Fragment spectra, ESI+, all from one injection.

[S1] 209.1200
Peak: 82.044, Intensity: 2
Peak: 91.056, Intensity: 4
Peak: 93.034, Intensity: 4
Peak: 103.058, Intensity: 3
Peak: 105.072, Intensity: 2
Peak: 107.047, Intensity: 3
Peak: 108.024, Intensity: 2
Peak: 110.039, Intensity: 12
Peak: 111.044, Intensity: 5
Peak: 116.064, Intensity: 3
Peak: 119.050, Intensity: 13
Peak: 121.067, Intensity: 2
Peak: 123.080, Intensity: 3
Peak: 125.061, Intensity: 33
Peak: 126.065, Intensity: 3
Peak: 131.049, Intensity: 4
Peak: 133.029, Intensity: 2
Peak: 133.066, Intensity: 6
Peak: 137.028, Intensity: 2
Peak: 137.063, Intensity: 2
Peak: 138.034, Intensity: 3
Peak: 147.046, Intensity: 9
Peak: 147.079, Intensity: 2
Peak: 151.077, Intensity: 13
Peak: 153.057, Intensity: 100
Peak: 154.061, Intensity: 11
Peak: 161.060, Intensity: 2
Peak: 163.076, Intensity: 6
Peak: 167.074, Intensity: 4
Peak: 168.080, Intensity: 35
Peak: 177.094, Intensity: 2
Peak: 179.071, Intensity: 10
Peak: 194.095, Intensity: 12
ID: Losses from the precursor: C4H8 to 153.057. By mass alone: 125.061 C7H9O2+. Retention 348 s.

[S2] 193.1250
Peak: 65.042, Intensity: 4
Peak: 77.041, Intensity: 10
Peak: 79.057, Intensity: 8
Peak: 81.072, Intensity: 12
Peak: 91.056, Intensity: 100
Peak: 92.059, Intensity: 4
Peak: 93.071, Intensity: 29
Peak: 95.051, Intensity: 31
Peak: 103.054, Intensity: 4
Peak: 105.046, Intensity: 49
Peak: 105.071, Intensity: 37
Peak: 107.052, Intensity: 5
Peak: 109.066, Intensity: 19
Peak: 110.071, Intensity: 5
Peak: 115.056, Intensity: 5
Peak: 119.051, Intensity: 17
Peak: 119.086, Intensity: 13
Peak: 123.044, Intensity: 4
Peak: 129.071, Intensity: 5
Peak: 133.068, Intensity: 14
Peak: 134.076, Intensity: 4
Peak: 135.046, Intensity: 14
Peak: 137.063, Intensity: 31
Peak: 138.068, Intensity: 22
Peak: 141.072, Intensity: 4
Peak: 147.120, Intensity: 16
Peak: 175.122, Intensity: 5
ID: Losses from the precursor: CH2O2 to 147.120, C4H8 to 137.063. By mass alone: 119.086 C9H11+, 109.066 C7H9O+. Retention 354 s.

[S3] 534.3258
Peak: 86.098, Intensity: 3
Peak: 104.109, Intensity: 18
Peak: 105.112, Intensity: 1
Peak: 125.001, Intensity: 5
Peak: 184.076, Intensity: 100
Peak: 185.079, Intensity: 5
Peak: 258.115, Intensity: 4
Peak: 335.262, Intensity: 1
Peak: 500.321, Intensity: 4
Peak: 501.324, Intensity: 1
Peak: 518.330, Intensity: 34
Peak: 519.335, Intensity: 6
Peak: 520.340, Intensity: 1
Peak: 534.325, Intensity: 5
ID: Formula candidates: C24H49NNaO10+ 0.14. Retention 355 s.

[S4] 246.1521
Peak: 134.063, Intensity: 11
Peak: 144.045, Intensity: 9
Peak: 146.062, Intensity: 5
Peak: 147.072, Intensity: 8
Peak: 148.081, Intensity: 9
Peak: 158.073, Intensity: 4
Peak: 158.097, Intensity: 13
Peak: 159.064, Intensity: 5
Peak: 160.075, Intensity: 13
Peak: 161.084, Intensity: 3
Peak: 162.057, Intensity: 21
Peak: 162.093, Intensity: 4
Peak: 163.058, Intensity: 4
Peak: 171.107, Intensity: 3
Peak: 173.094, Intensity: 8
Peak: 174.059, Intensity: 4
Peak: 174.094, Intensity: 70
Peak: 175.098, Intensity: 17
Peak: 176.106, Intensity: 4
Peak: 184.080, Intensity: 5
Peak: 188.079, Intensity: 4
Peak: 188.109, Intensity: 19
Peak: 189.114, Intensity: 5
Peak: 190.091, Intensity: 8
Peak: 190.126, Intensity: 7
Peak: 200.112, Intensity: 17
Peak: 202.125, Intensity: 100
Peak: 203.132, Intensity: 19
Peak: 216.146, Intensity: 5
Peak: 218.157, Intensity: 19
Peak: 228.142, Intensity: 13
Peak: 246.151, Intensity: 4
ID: Losses from the precursor: H2O to 228.142, CO to 218.157, C2H6O to 200.112. Retention 364 s.

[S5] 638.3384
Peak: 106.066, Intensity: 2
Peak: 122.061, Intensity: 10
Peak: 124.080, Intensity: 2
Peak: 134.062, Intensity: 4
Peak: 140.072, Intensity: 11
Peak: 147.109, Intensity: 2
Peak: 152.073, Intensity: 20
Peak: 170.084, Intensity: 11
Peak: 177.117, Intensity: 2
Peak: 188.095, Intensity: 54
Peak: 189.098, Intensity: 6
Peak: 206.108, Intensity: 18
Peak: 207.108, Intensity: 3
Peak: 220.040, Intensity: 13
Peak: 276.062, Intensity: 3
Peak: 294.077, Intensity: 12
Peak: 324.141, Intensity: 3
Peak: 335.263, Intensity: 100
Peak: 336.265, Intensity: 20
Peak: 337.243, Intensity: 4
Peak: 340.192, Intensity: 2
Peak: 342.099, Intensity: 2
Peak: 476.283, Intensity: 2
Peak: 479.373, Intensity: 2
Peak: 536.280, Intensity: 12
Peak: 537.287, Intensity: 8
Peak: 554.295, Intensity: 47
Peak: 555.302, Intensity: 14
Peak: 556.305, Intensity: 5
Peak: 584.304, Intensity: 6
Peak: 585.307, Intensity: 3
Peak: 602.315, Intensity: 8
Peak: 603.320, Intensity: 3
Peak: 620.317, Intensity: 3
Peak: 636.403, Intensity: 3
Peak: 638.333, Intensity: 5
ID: By mass alone: 140.072 C7H10NO2+, 122.061 C7H8NO+. Retention 381 s.

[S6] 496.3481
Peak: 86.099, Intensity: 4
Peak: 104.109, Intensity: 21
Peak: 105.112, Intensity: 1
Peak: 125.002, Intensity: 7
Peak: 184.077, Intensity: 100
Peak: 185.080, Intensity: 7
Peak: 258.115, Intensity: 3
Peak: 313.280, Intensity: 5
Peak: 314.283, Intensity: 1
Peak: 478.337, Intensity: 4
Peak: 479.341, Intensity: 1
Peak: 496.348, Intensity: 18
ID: Formula candidates: C24H50NO9+ 0.79. If C24H50NO9+: assigned ions: 478.337 C24H48NO8+, 184.077 C12H10NO+. Retention 421 s.

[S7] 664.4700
Peak: 85.068, Intensity: 2
Peak: 87.047, Intensity: 2
Peak: 89.060, Intensity: 10
Peak: 121.067, Intensity: 4
Peak: 125.002, Intensity: 3
Peak: 133.089, Intensity: 18
Peak: 134.093, Intensity: 3
Peak: 147.103, Intensity: 3
Peak: 163.112, Intensity: 3
Peak: 165.093, Intensity: 3
Peak: 177.114, Intensity: 9
Peak: 184.028, Intensity: 2
Peak: 184.076, Intensity: 100 [C12H10NO+]
Peak: 185.079, Intensity: 5
Peak: 191.133, Intensity: 4
Peak: 207.136, Intensity: 2
Peak: 233.194, Intensity: 8
Peak: 277.219, Intensity: 9 [C18H29O2+]
Peak: 317.217, Intensity: 3
Peak: 321.246, Intensity: 2
Peak: 343.225, Intensity: 3
Peak: 344.258, Intensity: 6
Peak: 365.122, Intensity: 2
Peak: 365.142, Intensity: 3
Peak: 365.226, Intensity: 2
Peak: 371.163, Intensity: 2
Peak: 540.020, Intensity: 3
Peak: 622.038, Intensity: 48
Peak: 623.045, Intensity: 6
Peak: 644.434, Intensity: 5
Peak: 645.450, Intensity: 3
Peak: 647.445, Intensity: 5 [C38H64O6P+]
Peak: 648.442, Intensity: 3
Peak: 662.454, Intensity: 4
ID: Tentatively the lipid LPC 30:5 (C38H68NO7P, [M+H-H2O]+). Retention 438 s.

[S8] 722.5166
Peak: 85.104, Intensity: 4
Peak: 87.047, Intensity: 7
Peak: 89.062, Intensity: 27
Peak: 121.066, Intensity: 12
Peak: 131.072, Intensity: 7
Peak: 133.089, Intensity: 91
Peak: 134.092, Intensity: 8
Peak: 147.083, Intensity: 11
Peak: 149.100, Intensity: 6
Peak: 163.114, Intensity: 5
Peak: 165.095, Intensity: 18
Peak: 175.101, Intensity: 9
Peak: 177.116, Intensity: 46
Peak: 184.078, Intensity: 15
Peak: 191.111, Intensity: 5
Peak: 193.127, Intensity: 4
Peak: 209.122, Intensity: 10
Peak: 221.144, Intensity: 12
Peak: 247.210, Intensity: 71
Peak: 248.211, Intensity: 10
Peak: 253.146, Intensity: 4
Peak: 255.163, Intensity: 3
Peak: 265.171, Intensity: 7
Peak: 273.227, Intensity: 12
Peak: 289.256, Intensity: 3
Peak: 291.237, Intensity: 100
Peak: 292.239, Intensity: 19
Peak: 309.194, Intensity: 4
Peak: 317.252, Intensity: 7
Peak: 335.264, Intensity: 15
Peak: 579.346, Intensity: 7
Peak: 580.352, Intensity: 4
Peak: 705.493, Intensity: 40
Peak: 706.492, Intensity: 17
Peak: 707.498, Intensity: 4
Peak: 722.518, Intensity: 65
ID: Best ion formula, uncertain: C41H73NO7P+. A better scan would help confirm this. Retention 452 s.

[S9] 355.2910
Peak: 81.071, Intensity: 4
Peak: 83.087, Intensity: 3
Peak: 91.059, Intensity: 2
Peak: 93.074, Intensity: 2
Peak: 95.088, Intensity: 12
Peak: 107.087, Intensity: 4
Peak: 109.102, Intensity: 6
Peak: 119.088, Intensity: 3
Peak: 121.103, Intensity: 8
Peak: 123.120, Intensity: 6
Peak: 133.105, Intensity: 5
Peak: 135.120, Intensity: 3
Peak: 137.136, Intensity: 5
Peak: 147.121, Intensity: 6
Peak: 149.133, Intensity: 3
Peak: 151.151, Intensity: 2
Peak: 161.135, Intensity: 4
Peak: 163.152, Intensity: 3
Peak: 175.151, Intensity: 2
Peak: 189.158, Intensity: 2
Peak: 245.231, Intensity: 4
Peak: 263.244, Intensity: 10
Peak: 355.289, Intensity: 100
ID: By mass alone: 149.133 C11H17+, 109.102 C8H13+, 107.087 C8H11+, 81.071 C6H9+. Retention 489 s.

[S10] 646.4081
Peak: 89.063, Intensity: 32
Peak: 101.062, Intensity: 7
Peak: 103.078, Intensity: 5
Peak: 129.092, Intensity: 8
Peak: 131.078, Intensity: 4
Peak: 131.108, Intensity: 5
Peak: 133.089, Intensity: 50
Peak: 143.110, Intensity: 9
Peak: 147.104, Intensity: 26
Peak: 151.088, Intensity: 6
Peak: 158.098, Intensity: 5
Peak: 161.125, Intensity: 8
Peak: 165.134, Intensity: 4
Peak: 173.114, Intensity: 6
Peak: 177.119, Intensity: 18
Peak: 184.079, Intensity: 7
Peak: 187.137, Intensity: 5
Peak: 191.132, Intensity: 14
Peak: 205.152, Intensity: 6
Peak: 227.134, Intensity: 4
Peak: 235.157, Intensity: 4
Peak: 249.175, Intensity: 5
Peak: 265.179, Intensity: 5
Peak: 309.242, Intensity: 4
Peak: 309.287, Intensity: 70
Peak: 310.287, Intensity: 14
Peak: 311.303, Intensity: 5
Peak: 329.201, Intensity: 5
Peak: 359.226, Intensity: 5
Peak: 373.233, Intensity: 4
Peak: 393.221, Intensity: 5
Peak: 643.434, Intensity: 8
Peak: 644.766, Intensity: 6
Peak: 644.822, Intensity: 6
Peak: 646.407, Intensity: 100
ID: By mass alone: 151.088 C8H11N2O+, 131.108 C7H15O2+, 129.092 C7H13O2+. Retention 520 s.

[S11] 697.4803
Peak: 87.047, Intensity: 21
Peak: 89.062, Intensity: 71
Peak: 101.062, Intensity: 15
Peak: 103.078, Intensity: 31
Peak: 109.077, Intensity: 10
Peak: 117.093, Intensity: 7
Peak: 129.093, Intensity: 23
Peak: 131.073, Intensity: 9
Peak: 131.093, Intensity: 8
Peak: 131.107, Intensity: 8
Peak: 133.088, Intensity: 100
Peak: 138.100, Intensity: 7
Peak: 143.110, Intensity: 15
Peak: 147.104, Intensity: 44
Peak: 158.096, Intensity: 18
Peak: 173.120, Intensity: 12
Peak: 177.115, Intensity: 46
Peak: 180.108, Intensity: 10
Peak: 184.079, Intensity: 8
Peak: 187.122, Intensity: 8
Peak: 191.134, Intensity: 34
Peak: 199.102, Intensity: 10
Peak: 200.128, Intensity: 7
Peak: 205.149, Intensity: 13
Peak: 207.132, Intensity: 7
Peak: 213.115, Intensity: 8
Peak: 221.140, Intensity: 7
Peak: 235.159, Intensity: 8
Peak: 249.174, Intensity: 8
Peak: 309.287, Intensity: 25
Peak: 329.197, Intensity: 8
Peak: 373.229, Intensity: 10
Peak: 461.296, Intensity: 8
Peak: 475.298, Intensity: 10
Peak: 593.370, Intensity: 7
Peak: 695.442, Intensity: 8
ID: Best ion formula, uncertain: C37H71NaO8P+. This ion alone may not settle the call. Some main peaks are unassigned, so the spectrum may be mixed. Retention 540 s.

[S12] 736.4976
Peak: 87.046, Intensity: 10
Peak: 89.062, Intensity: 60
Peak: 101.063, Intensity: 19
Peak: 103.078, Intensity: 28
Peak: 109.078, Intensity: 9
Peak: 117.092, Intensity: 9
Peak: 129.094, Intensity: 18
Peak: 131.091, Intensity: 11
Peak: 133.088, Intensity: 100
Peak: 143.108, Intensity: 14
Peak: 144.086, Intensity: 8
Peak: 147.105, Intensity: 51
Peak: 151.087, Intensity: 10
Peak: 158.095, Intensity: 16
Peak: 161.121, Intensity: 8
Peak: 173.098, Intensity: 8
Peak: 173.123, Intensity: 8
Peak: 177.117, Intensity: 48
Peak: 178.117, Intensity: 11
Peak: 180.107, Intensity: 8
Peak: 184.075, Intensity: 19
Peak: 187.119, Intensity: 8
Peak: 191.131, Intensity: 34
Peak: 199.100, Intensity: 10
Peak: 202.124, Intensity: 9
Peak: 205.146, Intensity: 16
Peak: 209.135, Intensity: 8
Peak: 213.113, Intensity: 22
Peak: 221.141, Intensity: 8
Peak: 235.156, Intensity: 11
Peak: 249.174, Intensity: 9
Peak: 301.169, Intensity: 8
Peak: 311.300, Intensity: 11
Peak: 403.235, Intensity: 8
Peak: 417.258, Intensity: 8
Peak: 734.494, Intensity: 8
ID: By mass alone: 143.108 C8H15O2+, 117.092 C6H13O2+. Retention 544 s.

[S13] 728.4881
Peak: 85.068, Intensity: 12
Peak: 87.046, Intensity: 20
Peak: 87.064, Intensity: 14
Peak: 89.062, Intensity: 68
Peak: 103.078, Intensity: 23
Peak: 127.081, Intensity: 7
Peak: 129.093, Intensity: 23
Peak: 131.073, Intensity: 9
Peak: 131.090, Intensity: 12
Peak: 133.089, Intensity: 100
Peak: 134.092, Intensity: 8
Peak: 143.109, Intensity: 12
Peak: 145.088, Intensity: 8
Peak: 147.104, Intensity: 51 [C10H13N+•]
Peak: 151.087, Intensity: 9
Peak: 157.124, Intensity: 8 [C9H17O2+]
Peak: 158.093, Intensity: 12
Peak: 165.104, Intensity: 12
Peak: 173.103, Intensity: 11
Peak: 177.116, Intensity: 56 [C11H15NO+•]
Peak: 178.115, Intensity: 9
Peak: 180.111, Intensity: 7
Peak: 184.076, Intensity: 13 [C12H10NO+]
Peak: 187.115, Intensity: 14
Peak: 191.132, Intensity: 40 [C12H17NO+•]
Peak: 192.134, Intensity: 7
Peak: 199.098, Intensity: 9 [C10H15O4+]
Peak: 205.147, Intensity: 16 [C13H19NO+•]
Peak: 213.114, Intensity: 8 [C11H17O4+]
Peak: 227.132, Intensity: 8
Peak: 235.160, Intensity: 12
Peak: 249.174, Intensity: 8
Peak: 301.164, Intensity: 7 [C15H25O6+]
Peak: 339.298, Intensity: 12
Peak: 475.292, Intensity: 7
Peak: 563.352, Intensity: 7
ID: Composition C39H71NO9P+; not identified further. A better scan would help confirm this. Retention 561 s.

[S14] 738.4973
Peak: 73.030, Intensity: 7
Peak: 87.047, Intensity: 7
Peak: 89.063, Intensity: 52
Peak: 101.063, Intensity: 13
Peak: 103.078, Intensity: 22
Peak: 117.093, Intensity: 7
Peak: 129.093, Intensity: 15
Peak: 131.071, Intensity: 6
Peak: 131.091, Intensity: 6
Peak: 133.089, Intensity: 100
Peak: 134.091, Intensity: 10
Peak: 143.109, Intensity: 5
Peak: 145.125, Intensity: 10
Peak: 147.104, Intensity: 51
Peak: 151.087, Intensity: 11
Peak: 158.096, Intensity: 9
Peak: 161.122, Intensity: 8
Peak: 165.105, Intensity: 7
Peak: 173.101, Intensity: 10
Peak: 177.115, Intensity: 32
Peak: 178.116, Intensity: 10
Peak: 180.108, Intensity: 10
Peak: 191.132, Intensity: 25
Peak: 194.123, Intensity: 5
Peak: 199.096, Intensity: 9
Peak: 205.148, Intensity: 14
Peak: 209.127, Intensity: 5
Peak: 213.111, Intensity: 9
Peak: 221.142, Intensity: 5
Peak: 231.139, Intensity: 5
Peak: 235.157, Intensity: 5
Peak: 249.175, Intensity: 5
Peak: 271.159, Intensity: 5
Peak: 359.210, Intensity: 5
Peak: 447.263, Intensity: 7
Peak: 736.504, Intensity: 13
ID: By mass alone: 131.071 C6H11O3+, 73.030 C3H5O2+. Retention 569 s.

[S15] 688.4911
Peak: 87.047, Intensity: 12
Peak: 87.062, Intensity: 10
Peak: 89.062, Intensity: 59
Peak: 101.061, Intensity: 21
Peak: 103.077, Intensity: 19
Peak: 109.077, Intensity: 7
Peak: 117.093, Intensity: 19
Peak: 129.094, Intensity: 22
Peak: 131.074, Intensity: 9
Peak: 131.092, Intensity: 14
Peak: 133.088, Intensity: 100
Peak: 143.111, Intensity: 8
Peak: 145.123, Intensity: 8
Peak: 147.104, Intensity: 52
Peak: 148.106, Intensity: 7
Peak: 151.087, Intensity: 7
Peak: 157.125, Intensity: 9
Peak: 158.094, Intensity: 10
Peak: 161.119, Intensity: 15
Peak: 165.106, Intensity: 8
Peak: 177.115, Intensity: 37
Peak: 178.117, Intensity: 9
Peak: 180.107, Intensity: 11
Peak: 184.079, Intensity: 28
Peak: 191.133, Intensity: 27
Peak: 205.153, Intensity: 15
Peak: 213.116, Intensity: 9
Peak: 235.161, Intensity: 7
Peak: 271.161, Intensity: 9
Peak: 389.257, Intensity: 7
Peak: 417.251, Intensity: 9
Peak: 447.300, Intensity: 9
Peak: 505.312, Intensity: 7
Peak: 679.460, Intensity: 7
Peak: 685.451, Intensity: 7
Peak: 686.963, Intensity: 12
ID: Best ion formula, uncertain: C37H71NO8P+. Retention 569 s.

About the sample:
Source given for the study: food metagenome
Instrument: maXis
Sample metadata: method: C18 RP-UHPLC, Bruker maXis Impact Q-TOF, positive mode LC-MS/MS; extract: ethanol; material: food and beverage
Dataset: Global Foodomics dataset 3500
